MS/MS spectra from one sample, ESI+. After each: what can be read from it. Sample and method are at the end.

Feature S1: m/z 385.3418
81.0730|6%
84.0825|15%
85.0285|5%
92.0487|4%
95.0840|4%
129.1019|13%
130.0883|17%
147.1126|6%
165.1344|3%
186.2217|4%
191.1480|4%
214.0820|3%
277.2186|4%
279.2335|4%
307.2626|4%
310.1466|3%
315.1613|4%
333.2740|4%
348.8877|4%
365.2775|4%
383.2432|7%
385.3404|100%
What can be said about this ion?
By mass alone: 147.1126 C6H15N2O2+, 85.0285 C4H5O2+. RT = 7.1 min

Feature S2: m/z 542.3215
81.0704|1%
86.0983|8%
87.0999|1%
95.0866|1%
104.1074|2% <C5H14NO+>
125.0020|1%
146.9823|29% <C2H5NaO4P+>
147.9835|1%
164.9902|1%
184.0726|14%
240.0986|2%
263.2343|1% <C16H32NaO+>
337.2749|16% <C21H37O3+>
338.2794|5%
359.2595|2% <C23H35O3+>
360.2544|1%
483.2497|20% <C23H41NaO7P+ (loss of C3H9N)>
484.2539|6%
539.3159|7%
539.8194|4%
540.3115|3%
542.3226|100% <C26H50NNaO7P+ (precursor)>
What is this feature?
C26H50NNaO7P+; most likely C26H50NO7P as [M+Na]+. No structure assigned. Estimated probability 0.96. RT = 7.1 min

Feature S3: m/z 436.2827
95.0856|2% <C7H11+>
109.0979|2%
130.0847|2%
155.0132|2%
173.0226|4%
193.1430|2%
213.1711|3%
233.0503|2%
240.1887|2%
243.2087|2%
264.2677|45% <C18H34N+>
265.2723|4%
274.1394|2%
282.2798|16% <C18H36NO+>
283.2870|2%
337.2460|2%
393.2338|2%
401.3124|3%
417.2915|4%
418.2693|8%
419.2930|2%
436.2834|100% <C21H43NO6P+ (precursor)>
Identity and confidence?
Tentative composition C21H43NO6P+. Estimated probability 0.85. RT = 7.2 min

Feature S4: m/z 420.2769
75.0475|1%
95.0863|2% <C7H11+>
102.0558|1%
128.0568|1%
133.0354|1%
134.0265|8% <C4H8NO2S+>
147.1188|2%
174.0592|5% <C7H12NO2S+>
179.0376|14% <C6H11O4S+>
210.0791|14% <C7H16NO4S+>
211.2031|4%
252.2717|1%
285.2419|42% <C17H33O3+>
286.2458|8%
287.2541|3%
292.1475|1%
343.2316|1%
377.3289|1%
383.3300|1%
389.2376|3% <C20H37O5S+ (loss of CH5N)>
402.2715|3%
420.2776|100% <C21H42NO5S+ (precursor)>
Annotation?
C21H42NO5S+; most likely C21H41NO5S as [M+H]+. No structure assigned. Estimated probability 0.77. RT = 7.2 min.
Chance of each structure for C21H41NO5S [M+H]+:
  CCCCCCCCCCCCCC(=O)OCC(O)CSCC(NC)C(=O)O (in silico), p=16%
  none of these, p=84%

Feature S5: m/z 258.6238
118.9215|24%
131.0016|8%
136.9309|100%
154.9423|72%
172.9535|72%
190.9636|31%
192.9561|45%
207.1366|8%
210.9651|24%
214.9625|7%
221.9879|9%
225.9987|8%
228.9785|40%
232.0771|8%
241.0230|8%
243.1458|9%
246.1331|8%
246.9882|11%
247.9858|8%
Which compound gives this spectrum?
Likely inorganic or metal-containing ion. Estimated probability 0.80. RT = 7.2 min

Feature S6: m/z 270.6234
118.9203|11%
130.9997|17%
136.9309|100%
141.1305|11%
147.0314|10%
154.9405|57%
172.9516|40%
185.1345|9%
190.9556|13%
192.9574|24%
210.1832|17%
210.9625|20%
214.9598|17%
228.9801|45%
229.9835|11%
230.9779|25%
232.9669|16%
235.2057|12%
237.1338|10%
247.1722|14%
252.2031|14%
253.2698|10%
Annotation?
Likely inorganic or metal-containing ion. A better scan would help confirm this. Estimated probability 0.78. RT = 7.3 min

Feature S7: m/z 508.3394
81.0708|4%
86.0966|6% <C5H12N+>
109.1000|3%
125.0009|5% <C2H6O4P+>
135.1140|5%
153.0641|3%
170.0934|5% <C5H17NO3P+>
184.0732|100% <C5H15NO4P+>
185.0757|5%
241.1310|5%
264.2661|3%
337.2644|4%
363.2765|4%
381.2328|3%
403.1909|3%
473.1805|3%
479.1761|3%
505.3018|12%
505.3709|13%
506.3193|3%
506.3786|12%
508.3384|55% <C25H51NO7P+ (precursor)>
What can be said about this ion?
C25H51NO7P+; most likely C25H50NO7P as [M+H]+. No structure assigned. Class: Glycerophospholipids. Estimated probability 0.78. RT = 7.3 min

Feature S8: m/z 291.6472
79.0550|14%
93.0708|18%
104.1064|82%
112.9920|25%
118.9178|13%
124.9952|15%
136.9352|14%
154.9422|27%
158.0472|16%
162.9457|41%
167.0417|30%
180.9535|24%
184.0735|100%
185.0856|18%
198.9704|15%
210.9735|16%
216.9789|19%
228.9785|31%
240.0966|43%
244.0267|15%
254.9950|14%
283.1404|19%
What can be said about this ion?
By mass alone: 79.0550 C6H7+. RT = 7.3 min

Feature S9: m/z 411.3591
84.0821|9%
85.0279|2% <C4H5O2+>
101.1052|2%
107.0870|1%
111.1171|1% <C8H15+>
119.0839|1%
129.1016|20% <C6H13N2O+>
130.0870|15% <C6H12NO2+>
132.9931|1%
147.1125|13% <C6H15N2O2+>
157.1002|1%
165.1657|2%
171.9446|2%
279.2314|1% <C18H31O2+>
329.7162|1%
375.2881|1%
393.3463|1% <C24H45N2O2+ (loss of H2O)>
399.7320|2%
400.7757|1%
409.3018|3%
409.7816|2%
411.3587|100% <C24H47N2O3+ (precursor)>
What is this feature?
Tentative composition C24H47N2O3+. Class: Carboxylic acids and derivatives. Estimated probability 0.80. RT = 7.4 min

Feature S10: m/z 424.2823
85.0283|2%
131.0828|1%
155.0119|5%
156.0190|1%
166.0897|1%
198.0507|3%
209.1156|1%
252.0240|1%
252.2689|54% <C17H34N+>
253.2695|9%
270.2776|12%
288.0636|1%
314.1729|1%
350.2429|1%
355.2614|1%
381.2387|4% <C18H38O6P+ (loss of C2H5N)>
382.2491|1%
406.2735|7% <C20H41NO5P+ (loss of H2O)>
407.2753|1%
422.2692|2%
422.3336|5%
424.2835|100% <C20H43NO6P+ (precursor)>
Identity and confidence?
Tentative composition C20H43NO6P+. A better scan would help confirm this. Estimated probability 0.76. RT = 7.4 min

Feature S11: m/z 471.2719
85.1032|2%
104.1068|12%
124.9997|6% <C2H6O4P+>
155.0089|7%
173.0207|4%
184.0719|6%
299.2571|100% <C18H35O3+>
300.2621|18%
435.2456|8%
436.2559|3%
453.2639|4%
468.3434|17%
469.3481|12%
Identity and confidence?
Probably LPG 15:0, C21H43O9P, as [M+H]+. A better scan would help confirm this. Estimated probability 0.70. RT = 7.4 min

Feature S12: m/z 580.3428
76.0228|8%
81.0709|11% <C6H9+>
95.0860|4% <C7H11+>
107.0865|2% <C8H11+>
109.1030|2%
121.1027|5%
123.1177|3% <C9H15+>
130.0488|2%
135.1169|3% <C10H15+>
137.1330|5% <C10H17+>
149.1338|4%
162.0216|19% <C5H8NO3S+>
170.0251|2%
179.0484|42%
233.0586|12%
245.0580|3%
291.0670|2%
308.0906|28%
348.2715|2% <C22H38NS+>
451.2982|10% <C25H43N2O3S+>
505.3101|2% <C28H45N2O4S+ (loss of C2H5NO2)>
580.3417|100% <C30H50N3O6S+ (precursor)>
Best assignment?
[M+H]+ of C30H49N3O6S; a weak lead is CC(C)=CCCC(C)=CCCC(C)=CCCC(C)=CCSCC(NC(=O)CCC(N)C(=O)O)C(=O)NCC(=O)O or something close to it. Estimated probability 0.65. RT = 7.4 min.
Chance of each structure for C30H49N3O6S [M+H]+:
  CC(C)=CCCC(C)=CCCC(C)=CCCC(C)=CCSCC(NC(=O)CCC(N)C(=O)O)C(=O)NCC(=O)O, p=65%
  CC(C)=CCCC(C)=CCCC(C)=CCCC(C)=CCNC(CCC(=O)NC(CS)C(=O)NCC(=O)O)C(=O)O, p=9%
  none of these, p=26%

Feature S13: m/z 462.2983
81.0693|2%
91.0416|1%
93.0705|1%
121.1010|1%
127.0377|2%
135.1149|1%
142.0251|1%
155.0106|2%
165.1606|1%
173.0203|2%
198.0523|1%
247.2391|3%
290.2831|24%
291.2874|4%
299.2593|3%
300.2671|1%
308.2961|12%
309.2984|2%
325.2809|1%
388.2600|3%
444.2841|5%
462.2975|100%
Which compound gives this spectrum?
Composition C23H45NO6P+; not identified further. RT = 7.4 min

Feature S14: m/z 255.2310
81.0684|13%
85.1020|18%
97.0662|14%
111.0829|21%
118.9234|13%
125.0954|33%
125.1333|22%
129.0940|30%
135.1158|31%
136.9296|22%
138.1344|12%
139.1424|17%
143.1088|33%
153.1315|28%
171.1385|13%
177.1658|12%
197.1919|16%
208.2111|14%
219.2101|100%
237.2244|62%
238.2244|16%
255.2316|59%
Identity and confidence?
Tentative composition C16H31O2+. RT = 7.5 min

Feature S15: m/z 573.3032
98.9844|2%
155.0105|7% <C3H8O5P+>
173.0213|2%
184.0736|4%
239.2379|4% <C16H31O+>
261.0382|2%
313.2738|100% <C19H37O3+>
314.2779|18%
317.0584|2%
335.0706|4%
387.2896|3%
393.2389|3%
401.2902|2%
537.2791|6%
555.2910|16% <C25H48O11P+ (loss of H2O)>
556.3049|4%
573.3037|3% <C25H50O12P+ (precursor)>
What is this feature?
Probably LPI 16:0, C25H49O12P, as [M+H]+. Estimated probability 0.88. RT = 7.5 min

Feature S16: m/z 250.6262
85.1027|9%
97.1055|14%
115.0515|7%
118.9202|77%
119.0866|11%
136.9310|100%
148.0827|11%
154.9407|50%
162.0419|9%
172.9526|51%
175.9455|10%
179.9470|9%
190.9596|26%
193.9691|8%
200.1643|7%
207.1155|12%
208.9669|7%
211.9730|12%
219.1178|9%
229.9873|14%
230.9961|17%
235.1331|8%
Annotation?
Likely inorganic or metal-containing ion. A better scan would help confirm this. Estimated probability 0.65. RT = 7.5 min

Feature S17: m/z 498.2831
88.0410|9%
104.1078|7% <C5H14NO+>
106.0507|12% <C3H8NO3+>
125.0007|6% <C2H6O4P+>
155.0106|7% <C3H8O5P+>
173.0217|7% <C3H10O6P+>
184.0734|100% <C5H15NO4P+>
185.0763|6%
239.2346|3%
260.0533|4%
313.2736|78% <C19H37O3+>
314.2774|14%
326.2683|7% <C19H36NO3+>
393.2412|16% <C19H38O6P+>
394.2477|2%
480.2735|14% <C22H43NO8P+ (loss of H2O)>
496.3402|54%
498.2829|21% <C22H45NO9P+ (precursor)>
Best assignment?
Tentatively the lipid LPS 16:0 (C22H44NO9P, [M+H]+). Estimated probability 0.68. RT = 7.5 min

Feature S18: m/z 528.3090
98.9819|3%
104.1076|6% <C5H14NO+>
131.0873|3%
161.1314|3%
216.0644|3% <C5H15NO6P+>
271.9825|3%
356.2883|7%
385.2698|4%
387.2898|42% <C25H39O3+>
388.2886|6%
449.2000|3%
467.2536|4%
469.2596|3%
471.2525|6% <C24H40O7P+ (loss of C3H7N)>
472.2500|4%
485.2663|5% <C25H42O7P+ (loss of C2H5N)>
510.2989|19% <C27H45NO6P+ (loss of H2O)>
511.3015|4%
526.2943|4%
526.3353|4%
526.3718|4%
528.3093|100% <C27H47NO7P+ (precursor)>
Annotation?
Tentative composition C27H47NO7P+. Class: Glycerophospholipids. Estimated probability 0.83. RT = 7.5 min

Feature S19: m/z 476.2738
120.9669|4%
136.9316|4%
192.9602|3%
195.0018|6%
210.9684|3%
228.9793|3%
308.9429|3%
313.2735|24% <C19H37O3+>
314.2753|4%
415.2208|7% <C19H37NaO6P+ (loss of C2H7NO)>
433.2324|69% <C19H39NaO7P+ (loss of C2H5N)>
434.2362|10%
443.2416|4%
449.1960|11%
450.1974|3%
451.7437|4%
452.2519|4%
467.2083|7%
473.2647|8%
473.7690|7%
474.2597|3%
476.2738|100% <C21H44NNaO7P+ (precursor)>
Identity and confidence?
Probably LPE 16:0, C21H44NO7P, as [M+Na]+. Estimated probability 0.78. RT = 7.5 min

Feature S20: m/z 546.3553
86.0969|3% <C5H12N+>
104.1074|21% <C5H14NO+>
105.1106|2%
125.0005|7% <C2H6O4P+>
146.9815|6%
166.0614|2%
184.0732|81% <C5H15NO4P+>
185.0763|3%
258.1082|3%
339.2897|3% <C21H39O3+>
485.2636|4%
528.3438|4% <C28H51NO6P+ (loss of H2O)>
544.3381|13%
546.3560|100% <C28H53NO7P+ (precursor)>
Best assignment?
Probably LPC 20:3, C28H52NO7P, as [M+H]+. Estimated probability 0.73. RT = 7.6 min

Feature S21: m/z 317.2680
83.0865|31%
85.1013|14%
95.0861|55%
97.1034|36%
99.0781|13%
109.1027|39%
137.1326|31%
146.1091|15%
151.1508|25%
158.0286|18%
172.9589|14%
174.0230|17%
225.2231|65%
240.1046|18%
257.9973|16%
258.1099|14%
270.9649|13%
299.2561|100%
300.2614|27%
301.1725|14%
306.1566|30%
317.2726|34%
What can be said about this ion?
Composition C18H37O4+; not identified further. RT = 7.7 min

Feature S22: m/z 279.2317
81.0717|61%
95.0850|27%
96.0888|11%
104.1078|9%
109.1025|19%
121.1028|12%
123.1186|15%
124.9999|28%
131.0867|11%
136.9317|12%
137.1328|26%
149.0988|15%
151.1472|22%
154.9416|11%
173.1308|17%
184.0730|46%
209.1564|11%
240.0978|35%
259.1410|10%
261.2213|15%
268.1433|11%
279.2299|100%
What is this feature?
Mass differences fit H2O to 261.2213. By mass alone: 137.1328 C10H17+, 95.0850 C7H11+. RT = 7.7 min

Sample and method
Organism or sample type: Mus musculus
Acquired on: maXis
Preparation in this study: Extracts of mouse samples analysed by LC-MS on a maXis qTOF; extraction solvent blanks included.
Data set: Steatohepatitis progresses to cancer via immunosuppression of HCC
